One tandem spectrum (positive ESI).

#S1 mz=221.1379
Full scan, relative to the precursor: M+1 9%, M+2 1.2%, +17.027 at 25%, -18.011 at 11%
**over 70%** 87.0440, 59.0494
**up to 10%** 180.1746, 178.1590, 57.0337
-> Likely formula C10H20O5 ([M+H]+, ion C10H21O5+). tR 249 s.
Ranked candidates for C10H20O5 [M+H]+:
15-Crown-5, C1COCCOCCOCCOCCO1 0.15
other 0.85
Peaks:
87.0440: C4H7O2+
59.0494: C3H7O+
57.0337: C3H5O+

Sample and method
Organism: Mus musculus
Mass spectrometer: Thermo Exactive Plus Orbitrap
Sample metadata: material: bone marrow-derived macrophages; genotype: wild type; method: HILIC, positive mode; treatment: cystine starvation; time: 9 h; chromatography: HILIC; XBridge BEH Amide (150 x 2.1mm, 2.5um)
Project: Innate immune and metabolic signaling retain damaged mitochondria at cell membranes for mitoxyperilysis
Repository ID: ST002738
